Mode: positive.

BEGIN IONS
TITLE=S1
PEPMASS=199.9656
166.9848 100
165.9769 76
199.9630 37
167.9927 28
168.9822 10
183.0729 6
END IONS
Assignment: Likely formula C7H5NS3 ([M+H]+, ion C7H6NS3+). This scan alone may not settle the call. (p = 0.79). Retention 577 s.
Possible structures for C7H5NS3 [M+H]+ (probability): 2-(disulfanyl)-1,3-benzothiazole, SSc1nc2ccccc2s1, p=21%; not listed, p=79%
Fragment ions: 167.9927: C7H6NS2+ (loss of S); 166.9848: C7H5NS2+•; 165.9769: C7H4NS2+ (loss of H2S)

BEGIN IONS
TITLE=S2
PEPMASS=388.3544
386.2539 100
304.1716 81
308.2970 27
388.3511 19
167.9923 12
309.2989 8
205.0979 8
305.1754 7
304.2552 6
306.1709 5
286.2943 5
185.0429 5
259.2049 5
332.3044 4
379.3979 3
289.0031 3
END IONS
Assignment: The ion is C24H47NNaO+. This ion alone may not settle the call. Some main peaks are unassigned, so the spectrum may be mixed. Retention 580 s.

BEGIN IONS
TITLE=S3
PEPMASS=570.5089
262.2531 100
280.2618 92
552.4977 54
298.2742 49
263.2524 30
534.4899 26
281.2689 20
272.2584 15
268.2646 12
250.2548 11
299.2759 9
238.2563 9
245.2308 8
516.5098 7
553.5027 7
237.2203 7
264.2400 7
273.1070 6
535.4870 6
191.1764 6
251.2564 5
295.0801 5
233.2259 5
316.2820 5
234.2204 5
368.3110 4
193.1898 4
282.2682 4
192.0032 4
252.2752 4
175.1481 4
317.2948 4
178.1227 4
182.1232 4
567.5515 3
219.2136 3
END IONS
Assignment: The ion is C34H68NO5+. This scan alone may not settle the call. (p = 0.93). Retention 591 s.
Fragment ions: 552.4977: C34H66NO4+ (loss of H2O); 534.4899: C34H64NO3+ (loss of 2 H2O); 298.2742: C18H36NO2+; 272.2584: C16H34NO2+; 262.2531: C18H32N+; 237.2203: C16H29O+; 234.2204: C16H28N+; 233.2259: C17H29+

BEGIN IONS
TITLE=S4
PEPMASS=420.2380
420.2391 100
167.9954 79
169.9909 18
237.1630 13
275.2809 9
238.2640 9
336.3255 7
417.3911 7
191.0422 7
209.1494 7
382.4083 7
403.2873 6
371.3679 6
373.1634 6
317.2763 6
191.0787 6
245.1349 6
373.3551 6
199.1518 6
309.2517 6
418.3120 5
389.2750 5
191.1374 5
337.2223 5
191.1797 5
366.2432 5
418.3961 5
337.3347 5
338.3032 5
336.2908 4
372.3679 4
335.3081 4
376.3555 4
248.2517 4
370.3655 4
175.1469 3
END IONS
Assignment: Tentative composition C24H38NOS2+. This scan alone may not settle the call. Retention 609 s.

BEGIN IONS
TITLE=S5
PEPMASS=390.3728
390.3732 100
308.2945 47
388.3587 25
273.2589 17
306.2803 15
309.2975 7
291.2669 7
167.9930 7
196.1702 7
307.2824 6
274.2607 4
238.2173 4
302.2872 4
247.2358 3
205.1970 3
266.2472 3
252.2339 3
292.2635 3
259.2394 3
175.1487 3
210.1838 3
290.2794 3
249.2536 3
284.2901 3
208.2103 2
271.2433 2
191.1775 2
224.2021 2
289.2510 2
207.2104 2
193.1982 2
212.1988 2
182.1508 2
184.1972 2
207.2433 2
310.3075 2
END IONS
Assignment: Likely formula C26H47NO ([M+H]+, ion C26H48NO+). (p = 0.88). Retention 570 s.
Fragment ions: 390.3732: precursor; 308.2945: C20H38NO+ (loss of C6H10); 306.2803: C20H36NO+ (loss of C6H12); 292.2635: C19H34NO+ (loss of C7H14); 291.2669: C20H35O+ (loss of C6H13N); 289.2510: C20H33O+; 266.2472: C17H32NO+; 238.2173: C15H28NO+; 207.2104: C15H27+; 196.1702: C12H22NO+; 175.1487: C13H19+

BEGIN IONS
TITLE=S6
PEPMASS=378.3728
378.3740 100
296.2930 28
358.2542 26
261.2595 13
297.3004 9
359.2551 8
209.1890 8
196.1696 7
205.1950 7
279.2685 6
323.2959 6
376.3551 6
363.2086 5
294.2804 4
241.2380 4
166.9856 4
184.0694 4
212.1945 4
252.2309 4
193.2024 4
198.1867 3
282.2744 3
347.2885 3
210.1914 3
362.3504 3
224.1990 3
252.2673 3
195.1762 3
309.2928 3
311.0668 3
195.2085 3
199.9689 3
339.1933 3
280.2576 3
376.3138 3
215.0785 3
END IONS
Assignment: Tentative composition C25H48NO+. Retention 571 s.

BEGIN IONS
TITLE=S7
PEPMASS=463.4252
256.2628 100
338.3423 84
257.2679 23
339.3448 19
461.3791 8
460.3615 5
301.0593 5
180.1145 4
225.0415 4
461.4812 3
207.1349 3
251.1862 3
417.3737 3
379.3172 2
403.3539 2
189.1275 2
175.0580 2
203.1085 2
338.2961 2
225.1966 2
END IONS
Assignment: Tentative formulas, best first: C29H55N2O2+ (score 0.59, explains 45%). Top candidate: [M+H]+ of C29H54N2O2. Under C29H55N2O2+: assigned ions: 338.3423 C22H44NO+, 256.2628 C16H34NO+. Retention 605 s.

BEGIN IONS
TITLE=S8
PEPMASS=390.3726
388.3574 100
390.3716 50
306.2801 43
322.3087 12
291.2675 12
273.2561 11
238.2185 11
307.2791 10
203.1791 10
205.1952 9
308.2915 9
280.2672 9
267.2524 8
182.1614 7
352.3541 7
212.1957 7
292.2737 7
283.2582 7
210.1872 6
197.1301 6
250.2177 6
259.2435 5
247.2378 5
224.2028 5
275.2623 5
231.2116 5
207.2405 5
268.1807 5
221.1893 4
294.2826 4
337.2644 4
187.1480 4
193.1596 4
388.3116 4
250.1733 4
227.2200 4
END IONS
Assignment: Tentative composition C26H48NO+. Retention 566 s.

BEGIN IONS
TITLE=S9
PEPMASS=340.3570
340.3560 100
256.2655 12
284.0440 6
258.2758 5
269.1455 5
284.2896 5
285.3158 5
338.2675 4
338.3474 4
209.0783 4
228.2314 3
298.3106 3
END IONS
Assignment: The ion is C22H46NO+. This scan alone may not settle the call. Retention 580 s.

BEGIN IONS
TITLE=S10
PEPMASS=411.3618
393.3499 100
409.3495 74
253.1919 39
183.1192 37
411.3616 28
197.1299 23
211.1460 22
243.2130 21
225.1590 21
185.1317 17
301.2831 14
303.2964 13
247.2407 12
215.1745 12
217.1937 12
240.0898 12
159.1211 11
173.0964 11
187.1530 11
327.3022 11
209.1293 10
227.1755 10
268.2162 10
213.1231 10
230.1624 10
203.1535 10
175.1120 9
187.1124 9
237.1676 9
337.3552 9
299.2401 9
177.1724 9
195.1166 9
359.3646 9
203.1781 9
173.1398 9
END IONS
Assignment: [M+H]+ of C29H46O; best candidate, uncertain: 4,4-Dimethylcholesta-8,14,24-trienol, CC(C)=CCCC(C)C1CC=C2C3=C(CCC21C)C1(C)CCC(O)C(C)(C)C1CC3. Retention 578 s.

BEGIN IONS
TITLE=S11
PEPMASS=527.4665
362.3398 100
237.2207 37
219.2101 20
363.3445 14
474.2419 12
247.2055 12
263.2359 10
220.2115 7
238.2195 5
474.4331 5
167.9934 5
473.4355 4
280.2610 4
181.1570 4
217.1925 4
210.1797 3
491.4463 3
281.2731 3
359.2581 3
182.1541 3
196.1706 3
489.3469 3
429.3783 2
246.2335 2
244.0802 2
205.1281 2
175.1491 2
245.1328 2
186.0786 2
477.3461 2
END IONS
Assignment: Tentative composition C32H63O5+. Retention 577 s.

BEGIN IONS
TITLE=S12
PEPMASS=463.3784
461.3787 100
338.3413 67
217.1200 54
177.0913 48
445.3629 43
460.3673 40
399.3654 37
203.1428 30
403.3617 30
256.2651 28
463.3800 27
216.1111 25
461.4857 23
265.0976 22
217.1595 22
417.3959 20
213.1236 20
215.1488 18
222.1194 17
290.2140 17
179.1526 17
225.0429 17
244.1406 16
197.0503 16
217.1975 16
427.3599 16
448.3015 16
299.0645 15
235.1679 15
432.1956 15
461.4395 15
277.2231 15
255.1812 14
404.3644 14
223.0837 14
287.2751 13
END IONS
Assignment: Tentative composition C29H51O4+. Some main peaks are unassigned, so the spectrum may be mixed. Retention 602 s.

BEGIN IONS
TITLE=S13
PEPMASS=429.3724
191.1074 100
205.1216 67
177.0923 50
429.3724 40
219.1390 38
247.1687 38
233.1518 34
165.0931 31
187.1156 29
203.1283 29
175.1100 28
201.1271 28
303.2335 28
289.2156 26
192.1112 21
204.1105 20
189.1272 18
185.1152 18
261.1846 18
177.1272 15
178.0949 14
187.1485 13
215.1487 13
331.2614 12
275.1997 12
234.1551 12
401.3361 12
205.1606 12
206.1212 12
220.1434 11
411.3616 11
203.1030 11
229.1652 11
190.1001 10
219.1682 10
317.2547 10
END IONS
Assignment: The ion is C29H49O2+. Retention 605 s.

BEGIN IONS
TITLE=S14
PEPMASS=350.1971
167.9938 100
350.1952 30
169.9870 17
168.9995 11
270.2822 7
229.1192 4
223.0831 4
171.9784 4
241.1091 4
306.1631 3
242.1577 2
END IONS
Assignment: Likely formula C20H31NS2 ([M+H]+, ion C20H32NS2+). This scan alone may not settle the call. (p = 0.82). Retention 599 s.
Possible structures for C20H31NS2 [M+H]+ (probability): CCCCCCCCCCCCCSc1nc2ccccc2s1 (in silico), p=12%; not listed, p=88%
Fragment ions: 350.1952: precursor; 167.9938: C7H6NS2+

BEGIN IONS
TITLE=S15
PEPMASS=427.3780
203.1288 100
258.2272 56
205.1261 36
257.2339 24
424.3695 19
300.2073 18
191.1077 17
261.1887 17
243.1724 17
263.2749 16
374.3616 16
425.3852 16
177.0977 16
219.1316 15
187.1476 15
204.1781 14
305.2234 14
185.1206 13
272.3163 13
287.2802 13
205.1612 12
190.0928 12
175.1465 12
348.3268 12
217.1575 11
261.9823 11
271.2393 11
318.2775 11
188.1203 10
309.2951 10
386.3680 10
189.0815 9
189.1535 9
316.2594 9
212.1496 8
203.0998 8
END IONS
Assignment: The ion is C26H51O4+. This scan alone may not settle the call. Some main peaks are unassigned, so the spectrum may be mixed. Retention 607 s.

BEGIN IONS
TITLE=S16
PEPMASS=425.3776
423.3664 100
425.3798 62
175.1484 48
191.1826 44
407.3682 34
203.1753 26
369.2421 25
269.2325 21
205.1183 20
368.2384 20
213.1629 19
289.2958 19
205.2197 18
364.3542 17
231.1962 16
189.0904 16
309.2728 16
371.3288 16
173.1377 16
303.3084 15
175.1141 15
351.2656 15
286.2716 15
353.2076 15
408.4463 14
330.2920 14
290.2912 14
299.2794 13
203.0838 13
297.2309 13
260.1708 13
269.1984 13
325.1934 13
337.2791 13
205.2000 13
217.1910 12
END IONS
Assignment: Tentative composition C30H49O+. Some main peaks are unassigned, so the spectrum may be mixed. Retention 601 s.

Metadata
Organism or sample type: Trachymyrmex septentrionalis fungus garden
Mass spectrometer: maXis
Sample: extract: dichloromethane/methanol; material: fungus garden; method: C18 reversed phase, ESI, maXis Q-TOF
Data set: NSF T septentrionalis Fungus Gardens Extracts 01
